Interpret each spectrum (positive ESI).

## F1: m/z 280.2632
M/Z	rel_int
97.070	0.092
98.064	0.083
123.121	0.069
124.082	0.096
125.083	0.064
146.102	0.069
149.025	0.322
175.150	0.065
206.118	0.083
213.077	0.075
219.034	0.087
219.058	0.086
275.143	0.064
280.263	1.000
Ion formula probably C18H34NO+. Eluted at 3.0 min.

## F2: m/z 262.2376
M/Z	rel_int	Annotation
118.091	0.061
123.121	0.062
141.066	0.050
169.104	0.051
171.014	0.081
171.114	0.054
173.108	0.057
184.206	0.071	C12H26N+ (loss of C2H6O3)
202.115	0.048
214.217	1.000	C13H28NO+ (loss of CH4O2)
215.222	0.141
226.218	0.052	C14H28NO+ (loss of 2 H2O)
244.233	0.102
262.238	0.125	C14H32NO3+ precursor
Ion formula probably C14H32NO3+. Eluted at 4.4 min.

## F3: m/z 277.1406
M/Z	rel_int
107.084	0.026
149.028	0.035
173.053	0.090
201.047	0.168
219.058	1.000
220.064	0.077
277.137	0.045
Ion formula probably C14H22NaO4+. Another ion of the same compound would help confirm this. Much of the strong signal is not assigned to this ion. Eluted at 4.7 min.

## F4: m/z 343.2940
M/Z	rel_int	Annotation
95.093	0.035
123.082	0.033
135.051	0.031
177.999	0.031
183.174	0.100
207.099	0.030
215.186	0.035
223.789	0.031
240.232	1.000	C15H30NO+ (loss of C4H9NO2)
241.235	0.125
301.166	0.036
323.118	0.032
326.316	0.031
341.170	0.036
The ion is C19H39N2O3+. Likely class: Carboxylic acids and derivatives. A better scan would help confirm this. Eluted at 4.9 min.

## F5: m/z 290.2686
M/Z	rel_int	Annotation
118.089	0.038
122.083	0.034
242.248	1.000	C15H32NO+ (loss of CH4O2)
243.251	0.160
272.255	0.059
290.266	0.252
The ion is C16H36NO3+. A better scan would help confirm this. Eluted at 5.0 min.

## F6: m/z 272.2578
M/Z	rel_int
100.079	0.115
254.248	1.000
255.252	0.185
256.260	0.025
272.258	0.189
Losses from the precursor: H2O to 254.248. Tentative formulas, best first: C16H34NO2+ (score 0.88, explains 42%). The first would be C16H33NO2 as [M+H]+. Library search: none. Eluted at 5.0 min.

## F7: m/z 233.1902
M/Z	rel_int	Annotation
119.091	0.029
135.085	0.030
146.070	0.044
147.120	0.047
159.083	0.044
161.098	0.111	C11H13O+ (loss of C5H12)
175.111	0.061	C12H15O+ (loss of C4H10)
189.123	0.053
201.128	0.091
203.145	0.144	C14H19O+ (loss of C2H6)
217.125	0.035
217.160	1.000	C15H21O+ (loss of CH4)
218.165	0.219
233.192	0.936	C16H25O+ precursor
Ion formula probably C16H25O+. This spectrum alone may not be enough to confirm it. Eluted at 5.6 min.

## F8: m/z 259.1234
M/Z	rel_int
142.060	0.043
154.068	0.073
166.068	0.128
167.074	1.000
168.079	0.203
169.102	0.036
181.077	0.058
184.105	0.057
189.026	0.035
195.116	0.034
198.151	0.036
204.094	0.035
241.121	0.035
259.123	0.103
Tentative formulas, best first: C15H16FN2O+ (score 0.10, explains 51%). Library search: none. Eluted at 5.7 min.

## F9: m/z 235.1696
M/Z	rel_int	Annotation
95.051	0.032
107.052	0.025
119.063	0.021
123.043	0.068
123.085	0.021
133.067	0.021
152.088	0.021
162.099	0.025
163.077	0.038
177.099	0.023
179.107	1.000	C11H15O2+ (loss of C4H8)
180.112	0.129
219.138	0.087	C14H19O2+ (loss of CH4)
235.170	0.974	C15H23O2+ precursor
Likely formula C15H22O2 ([M+H]+, ion C15H23O2+). A better scan would help confirm this. Eluted at 6.0 min.
Possible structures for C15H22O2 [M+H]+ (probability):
heptyl 2-methylbenzoate, CCCCCCCOC(=O)c1ccccc1C, p=0.13
none of these, p=0.87

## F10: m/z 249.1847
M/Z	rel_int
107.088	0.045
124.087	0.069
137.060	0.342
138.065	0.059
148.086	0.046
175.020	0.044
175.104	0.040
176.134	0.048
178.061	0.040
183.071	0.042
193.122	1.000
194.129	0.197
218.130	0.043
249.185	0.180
Losses from the precursor: C4H8 to 193.122. Tentative formulas, best first: C16H25O2+ (score 0.48, explains 38%). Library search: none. Eluted at 6.1 min.

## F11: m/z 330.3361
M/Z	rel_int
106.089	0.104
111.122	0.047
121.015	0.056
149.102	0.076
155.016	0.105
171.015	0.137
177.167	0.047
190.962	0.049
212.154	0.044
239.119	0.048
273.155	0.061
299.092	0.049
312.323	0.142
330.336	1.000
Ion formula probably C20H44NO2+. Eluted at 6.1 min.

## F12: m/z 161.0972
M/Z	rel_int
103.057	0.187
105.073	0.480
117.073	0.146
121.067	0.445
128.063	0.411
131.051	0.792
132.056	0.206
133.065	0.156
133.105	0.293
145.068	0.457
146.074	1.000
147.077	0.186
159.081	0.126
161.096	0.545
Ion formula probably C11H13O+. Possibly formed in the source. Eluted at 6.2 min.

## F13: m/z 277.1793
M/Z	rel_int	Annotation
135.078	0.066
144.095	0.085
149.021	0.091
159.080	0.126	C11H11O+ (loss of C6H14O2)
159.118	0.138	C12H15+ (loss of C5H10O3)
177.095	0.070
179.107	0.258	C11H15O2+ (loss of C6H10O)
183.114	0.142
217.157	0.067
219.140	0.102	C14H19O2+ (loss of C3H6O)
221.117	0.234
235.170	1.000	C15H23O2+ (loss of C2H2O)
236.185	0.080
277.183	0.090	C17H25O3+ precursor
Likely formula C17H24O3 ([M+H]+, ion C17H25O3+). Eluted at 6.2 min.

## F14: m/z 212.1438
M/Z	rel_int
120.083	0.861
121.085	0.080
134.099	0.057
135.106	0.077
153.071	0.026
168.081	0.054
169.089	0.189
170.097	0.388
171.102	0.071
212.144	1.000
Losses from the precursor: C3H6 to 170.097. Low-mass fragments fit 170.097 C12H12N+. No formula scored well. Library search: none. Eluted at 6.5 min.

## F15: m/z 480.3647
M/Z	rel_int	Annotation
164.107	0.044	C10H14NO+
203.074	0.020
223.068	0.044
224.059	0.021
225.045	0.103
227.019	0.048
281.056	0.025
286.022	0.023
292.225	0.583	C16H31NNaO2+ (loss of C10H20O3)
293.225	0.077
299.057	0.103
310.239	0.047
318.172	0.022
480.367	1.000	C26H51NNaO5+ precursor
Ion formula probably C26H51NNaO5+. Another ion of the same compound would help confirm this. Eluted at 7.0 min.

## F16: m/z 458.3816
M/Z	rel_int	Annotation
114.097	0.040
117.957	0.042
118.124	0.392	C6H16NO+
119.129	0.073
135.122	0.056
142.124	0.064	C8H16NO+
144.107	0.095
153.131	0.086
203.100	0.036
252.240	0.132
270.243	1.000	C16H32NO2+ (loss of C10H20O3)
271.249	0.073
276.124	0.041
288.258	0.071
Ion formula probably C26H52NO5+. Eluted at 7.0 min.

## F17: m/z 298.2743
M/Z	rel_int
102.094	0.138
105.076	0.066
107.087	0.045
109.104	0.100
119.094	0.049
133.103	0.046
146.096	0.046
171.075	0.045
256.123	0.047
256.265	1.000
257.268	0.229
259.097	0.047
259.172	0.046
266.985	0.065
Losses from the precursor: C2H2O to 256.265. Tentative formulas, best first: C18H36NO2+ (score 0.26, explains 29%). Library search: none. Eluted at 7.2 min.

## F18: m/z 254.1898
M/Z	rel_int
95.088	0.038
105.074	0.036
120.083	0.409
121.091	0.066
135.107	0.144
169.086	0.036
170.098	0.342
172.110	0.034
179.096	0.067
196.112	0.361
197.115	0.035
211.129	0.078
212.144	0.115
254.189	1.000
Losses from the precursor: C3H6 to 212.144. Low-mass fragments fit 170.098 C12H12N+. No formula scored well. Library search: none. Eluted at 7.2 min.

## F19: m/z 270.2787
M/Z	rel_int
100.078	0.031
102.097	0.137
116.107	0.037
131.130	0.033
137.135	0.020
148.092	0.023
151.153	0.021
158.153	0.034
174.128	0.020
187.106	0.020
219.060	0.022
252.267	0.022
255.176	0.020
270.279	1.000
Likely formula C17H35NO ([M+H]+, ion C17H36NO+). Eluted at 7.4 min.

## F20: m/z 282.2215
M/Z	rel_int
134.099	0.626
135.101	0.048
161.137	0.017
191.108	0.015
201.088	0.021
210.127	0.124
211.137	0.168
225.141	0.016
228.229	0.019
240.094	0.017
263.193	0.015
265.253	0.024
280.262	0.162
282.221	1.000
The ion is C20H28N+. A better scan would help confirm this. Eluted at 7.6 min.

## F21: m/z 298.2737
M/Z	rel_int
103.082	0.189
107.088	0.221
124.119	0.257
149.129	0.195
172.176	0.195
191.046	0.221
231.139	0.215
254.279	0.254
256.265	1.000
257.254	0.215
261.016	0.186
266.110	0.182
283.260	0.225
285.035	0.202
The ion is C18H36NO2+. Eluted at 7.8 min.

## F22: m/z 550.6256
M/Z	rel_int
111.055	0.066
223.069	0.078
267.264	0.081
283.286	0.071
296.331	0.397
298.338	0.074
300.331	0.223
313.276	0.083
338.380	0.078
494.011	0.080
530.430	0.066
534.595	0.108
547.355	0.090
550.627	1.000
Ion formula probably C38H80N+. Eluted at 8.1 min.

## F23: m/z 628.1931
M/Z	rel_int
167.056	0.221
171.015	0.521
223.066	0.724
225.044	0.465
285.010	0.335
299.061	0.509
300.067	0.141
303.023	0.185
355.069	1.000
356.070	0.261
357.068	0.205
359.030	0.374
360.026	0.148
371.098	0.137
Reads as siloxane background ion. Eluted at 8.2 min.

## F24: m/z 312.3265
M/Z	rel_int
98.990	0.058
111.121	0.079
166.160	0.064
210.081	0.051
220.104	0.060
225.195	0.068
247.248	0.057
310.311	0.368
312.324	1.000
Tentative formulas, best first: C20H42NO+ (score 0.46, explains 37%). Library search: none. Eluted at 8.5 min.

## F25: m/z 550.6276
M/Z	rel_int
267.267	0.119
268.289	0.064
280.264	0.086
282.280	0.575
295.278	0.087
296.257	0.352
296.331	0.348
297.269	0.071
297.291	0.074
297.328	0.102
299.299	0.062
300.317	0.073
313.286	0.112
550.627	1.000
Ion formula probably C38H80N+. Eluted at 8.8 min.

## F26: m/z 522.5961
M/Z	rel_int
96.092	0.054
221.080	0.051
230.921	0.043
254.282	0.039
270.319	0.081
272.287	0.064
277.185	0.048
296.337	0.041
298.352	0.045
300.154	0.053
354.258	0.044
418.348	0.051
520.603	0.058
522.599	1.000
Ion formula probably C36H76N+. Eluted at 8.8 min.

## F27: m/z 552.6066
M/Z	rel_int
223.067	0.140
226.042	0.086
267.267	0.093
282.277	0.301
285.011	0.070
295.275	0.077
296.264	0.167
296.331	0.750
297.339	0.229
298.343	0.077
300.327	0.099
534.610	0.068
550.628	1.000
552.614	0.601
Ion formula probably C37H78NO+. Eluted at 8.8 min.

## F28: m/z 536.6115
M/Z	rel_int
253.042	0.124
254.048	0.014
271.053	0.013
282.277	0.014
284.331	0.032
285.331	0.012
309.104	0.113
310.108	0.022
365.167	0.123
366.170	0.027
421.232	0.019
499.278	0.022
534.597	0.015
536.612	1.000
Likely formula C37H78N ([M]+, ion C37H78N+). Eluted at 8.9 min.

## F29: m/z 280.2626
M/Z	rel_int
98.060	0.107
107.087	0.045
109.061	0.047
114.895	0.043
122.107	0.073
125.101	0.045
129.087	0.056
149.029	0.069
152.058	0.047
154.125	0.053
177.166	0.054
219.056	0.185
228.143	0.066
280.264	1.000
Low-mass fragments fit 107.087 C8H11+. No formula scored well. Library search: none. Eluted at 8.9 min.

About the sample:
Instrument: impact
Run type: blank
Dataset: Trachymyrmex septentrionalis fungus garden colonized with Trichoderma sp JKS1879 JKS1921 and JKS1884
Tags: Fungus garden, Trichoderma
